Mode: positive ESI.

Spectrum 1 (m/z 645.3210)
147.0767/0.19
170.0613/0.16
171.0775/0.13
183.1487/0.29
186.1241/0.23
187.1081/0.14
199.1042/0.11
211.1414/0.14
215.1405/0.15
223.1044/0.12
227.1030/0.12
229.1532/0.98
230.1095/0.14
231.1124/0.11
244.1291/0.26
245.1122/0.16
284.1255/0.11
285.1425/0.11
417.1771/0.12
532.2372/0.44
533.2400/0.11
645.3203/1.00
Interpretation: Likely formula C29H46N6O9 ([M+Na]+, ion C29H46N6NaO9+). This scan alone may not settle the call. Retention 6.0 min.
Peak assignments: m/z 645.3203 C29H46N6NaO9+ precursor | m/z 284.1255 C15H19NNaO3+ | m/z 244.1291 C10H18N3O4+ | m/z 231.1124 C13H15N2O2+ | m/z 223.1044 C9H16N2NaO3+ | m/z 215.1405 C13H20NaO+ | m/z 211.1414 C9H20N2NaO2+ | m/z 183.1487 C10H19N2O+ | m/z 171.0775 C10H12NaO+

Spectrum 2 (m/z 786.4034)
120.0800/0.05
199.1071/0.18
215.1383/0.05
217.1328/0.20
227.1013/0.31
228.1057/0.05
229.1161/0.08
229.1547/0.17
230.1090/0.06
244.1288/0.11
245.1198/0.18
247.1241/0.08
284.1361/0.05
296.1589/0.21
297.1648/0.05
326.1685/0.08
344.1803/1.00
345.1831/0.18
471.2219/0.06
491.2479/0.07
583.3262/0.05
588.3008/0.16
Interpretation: Likely formula C38H55N7O11 ([M+H]+, ion C38H56N7O11+). Retention 6.0 min.
Peak assignments: m/z 588.3008 C29H42N5O8+ | m/z 344.1803 C15H26N3O6+ | m/z 296.1589 C14H22N3O4+ | m/z 244.1288 C10H18N3O4+ | m/z 229.1547 C11H21N2O3+ | m/z 227.1013 C10H15N2O4+ | m/z 217.1328 C13H17N2O+ | m/z 215.1383 C10H19N2O3+ | m/z 199.1071 C9H15N2O3+ | m/z 120.0800 C8H10N+

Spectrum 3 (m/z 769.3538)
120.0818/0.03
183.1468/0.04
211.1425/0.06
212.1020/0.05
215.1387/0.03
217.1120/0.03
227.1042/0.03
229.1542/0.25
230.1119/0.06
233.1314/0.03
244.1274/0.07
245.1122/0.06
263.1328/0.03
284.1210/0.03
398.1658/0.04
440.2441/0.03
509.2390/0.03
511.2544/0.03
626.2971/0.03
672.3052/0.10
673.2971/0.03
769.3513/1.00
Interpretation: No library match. No confident formula. Retention 6.0 min.

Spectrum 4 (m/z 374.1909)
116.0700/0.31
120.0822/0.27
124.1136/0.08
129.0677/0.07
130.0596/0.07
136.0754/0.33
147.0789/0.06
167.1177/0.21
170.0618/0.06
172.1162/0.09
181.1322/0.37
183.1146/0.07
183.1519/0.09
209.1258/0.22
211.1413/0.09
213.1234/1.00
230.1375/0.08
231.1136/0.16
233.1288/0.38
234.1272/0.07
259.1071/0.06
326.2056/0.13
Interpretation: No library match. No confident formula. Low-mass fragments fit 167.1177 C9H15N2O+, 136.0754 C8H10NO+, 116.0700 C5H10NO2+. Retention 6.0 min.

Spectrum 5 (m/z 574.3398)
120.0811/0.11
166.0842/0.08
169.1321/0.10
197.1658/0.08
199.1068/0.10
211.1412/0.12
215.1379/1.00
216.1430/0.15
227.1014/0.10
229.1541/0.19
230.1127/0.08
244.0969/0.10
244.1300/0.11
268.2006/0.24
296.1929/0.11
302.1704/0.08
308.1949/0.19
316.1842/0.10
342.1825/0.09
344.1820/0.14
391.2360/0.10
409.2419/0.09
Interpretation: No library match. No confident formula. Low-mass fragments fit 120.0811 C8H10N+. Retention 6.0 min.

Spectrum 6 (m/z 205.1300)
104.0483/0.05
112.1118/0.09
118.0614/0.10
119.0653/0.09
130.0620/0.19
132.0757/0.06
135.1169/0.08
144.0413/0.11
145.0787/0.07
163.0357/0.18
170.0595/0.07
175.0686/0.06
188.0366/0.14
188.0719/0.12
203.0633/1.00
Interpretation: Best ion formula, uncertain: C10H18N2NaO+. This ion alone may not settle the call. Some main peaks are unassigned, so the spectrum may be mixed. Retention 6.1 min.

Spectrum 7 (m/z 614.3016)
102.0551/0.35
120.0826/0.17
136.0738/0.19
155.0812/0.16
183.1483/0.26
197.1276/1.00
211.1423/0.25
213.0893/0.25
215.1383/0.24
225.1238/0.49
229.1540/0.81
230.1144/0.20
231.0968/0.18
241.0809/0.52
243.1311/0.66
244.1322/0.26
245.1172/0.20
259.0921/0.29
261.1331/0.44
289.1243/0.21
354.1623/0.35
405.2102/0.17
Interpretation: Best ion formula, uncertain: C27H44N5O11+. This scan alone may not settle the call. Retention 6.1 min.
Peak assignments: m/z 405.2102 C19H33O9+ | m/z 289.1243 C8H21N2O9+ | m/z 259.0921 C10H15N2O6+ | m/z 245.1172 C15H17O3+ | m/z 243.1311 C9H17N5O3+• | m/z 241.0809 C10H13N2O5+ | m/z 231.0968 C9H15N2O5+ | m/z 229.1540 C11H21N2O3+ | m/z 225.1238 C11H17N2O3+ | m/z 215.1383 C10H19N2O3+ | m/z 213.0893 C12H11N3O+• | m/z 211.1423 C9H17N5O+• | m/z 197.1276 C10H17N2O2+ | m/z 183.1483 C10H19N2O+ | m/z 155.0812 C7H11N2O2+ | m/z 136.0738 C6H8N4+• | m/z 102.0551 C4H8NO2+

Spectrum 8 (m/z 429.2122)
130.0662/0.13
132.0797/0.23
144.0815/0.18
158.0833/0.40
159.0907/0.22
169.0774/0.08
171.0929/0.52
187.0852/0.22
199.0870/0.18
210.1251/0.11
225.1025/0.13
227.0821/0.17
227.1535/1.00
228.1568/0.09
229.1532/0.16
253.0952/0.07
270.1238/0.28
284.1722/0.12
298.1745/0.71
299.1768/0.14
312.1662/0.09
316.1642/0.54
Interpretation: Probably not a sample metabolite as such: calcium adduct ion, CaC18H35N3O6+. Retention 6.1 min.

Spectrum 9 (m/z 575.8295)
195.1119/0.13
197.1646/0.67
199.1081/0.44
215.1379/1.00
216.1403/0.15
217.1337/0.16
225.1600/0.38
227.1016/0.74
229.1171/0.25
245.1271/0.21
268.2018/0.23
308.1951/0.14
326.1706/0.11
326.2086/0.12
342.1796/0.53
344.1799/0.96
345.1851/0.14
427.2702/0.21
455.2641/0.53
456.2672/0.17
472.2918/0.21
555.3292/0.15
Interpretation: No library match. No confident formula. Retention 6.1 min.

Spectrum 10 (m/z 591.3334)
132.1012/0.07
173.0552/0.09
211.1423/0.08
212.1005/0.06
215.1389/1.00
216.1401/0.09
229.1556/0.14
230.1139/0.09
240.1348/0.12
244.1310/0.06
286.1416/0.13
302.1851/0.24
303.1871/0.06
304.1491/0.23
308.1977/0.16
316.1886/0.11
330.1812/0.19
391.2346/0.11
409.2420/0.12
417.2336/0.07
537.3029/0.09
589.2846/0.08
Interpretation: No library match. No confident formula. Low-mass fragments fit 173.0552 C6H9N2O4+. Retention 6.2 min.

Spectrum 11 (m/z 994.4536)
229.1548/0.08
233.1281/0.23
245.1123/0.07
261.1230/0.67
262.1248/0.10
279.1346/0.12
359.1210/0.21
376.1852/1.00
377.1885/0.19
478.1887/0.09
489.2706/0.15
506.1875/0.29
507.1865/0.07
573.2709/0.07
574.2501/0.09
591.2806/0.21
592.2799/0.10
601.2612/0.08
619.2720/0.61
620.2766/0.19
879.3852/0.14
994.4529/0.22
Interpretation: Best ion formula, uncertain: C47H64N9O15+. Retention 6.2 min.
Peak assignments: m/z 994.4529 C47H64N9O15+ precursor | m/z 879.3852 C42H55N8O13+ | m/z 376.1852 C19H26N3O5+ | m/z 359.1210 C14H15N8O4+ | m/z 279.1346 C15H15N6+ | m/z 261.1230 C14H17N2O3+ | m/z 245.1123 C10H17N2O5+ | m/z 233.1281 C13H17N2O2+ | m/z 229.1548 C11H21N2O3+

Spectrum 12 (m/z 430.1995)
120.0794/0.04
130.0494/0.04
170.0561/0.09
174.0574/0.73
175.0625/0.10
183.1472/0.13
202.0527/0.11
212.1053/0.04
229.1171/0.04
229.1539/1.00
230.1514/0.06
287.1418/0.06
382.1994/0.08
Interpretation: Likely formula C19H31N3O6S ([M+H]+, ion C19H32N3O6S+). Likely class: Carboxylic acids and derivatives. Retention 6.3 min.
Peak assignments: m/z 287.1418 C13H23N2O3S+ | m/z 229.1539 C11H21N2O3+ | m/z 229.1171 C10H17N2O4+ | m/z 212.1053 C6H18N3O3S+ | m/z 202.0527 C8H12NO3S+ | m/z 174.0574 C7H12NO2S+ | m/z 170.0561 C6H8N3O3+ | m/z 130.0494 C5H8NO3+

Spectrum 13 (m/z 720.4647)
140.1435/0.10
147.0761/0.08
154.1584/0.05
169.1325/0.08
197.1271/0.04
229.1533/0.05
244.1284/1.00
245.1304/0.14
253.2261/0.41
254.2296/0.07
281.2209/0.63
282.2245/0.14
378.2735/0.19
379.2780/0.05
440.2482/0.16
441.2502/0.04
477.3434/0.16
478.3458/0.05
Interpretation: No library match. No confident formula. Low-mass fragments fit 154.1584 C10H20N+, 147.0761 C5H11N2O3+, 140.1435 C9H18N+. Retention 6.3 min.

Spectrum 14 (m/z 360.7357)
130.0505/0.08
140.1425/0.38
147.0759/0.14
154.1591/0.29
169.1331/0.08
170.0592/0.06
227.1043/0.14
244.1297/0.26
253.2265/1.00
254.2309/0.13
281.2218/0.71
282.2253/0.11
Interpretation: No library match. No confident formula. Low-mass fragments fit 154.1591 C10H20N+, 147.0759 C5H11N2O3+, 140.1425 C9H18N+. Retention 6.3 min.

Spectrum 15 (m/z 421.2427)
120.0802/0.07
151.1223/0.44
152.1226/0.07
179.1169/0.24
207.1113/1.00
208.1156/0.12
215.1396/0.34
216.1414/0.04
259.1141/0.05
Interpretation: Likely formula C21H32N4O5 ([M+H]+, ion C21H33N4O5+). Retention 6.4 min.

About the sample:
Species: Staphylococcus aureus
Instrument: maXis
Study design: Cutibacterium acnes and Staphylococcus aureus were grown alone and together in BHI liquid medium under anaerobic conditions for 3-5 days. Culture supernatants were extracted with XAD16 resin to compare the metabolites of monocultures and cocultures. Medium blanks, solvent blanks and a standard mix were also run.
Sample: method: C18 reversed phase, ESI positive, maXis Q-TOF; strain: JE2; setting: anaerobic culture; material: culture supernatant XAD16 extract; treatment: monoculture; medium: BHI liquid medium
Study: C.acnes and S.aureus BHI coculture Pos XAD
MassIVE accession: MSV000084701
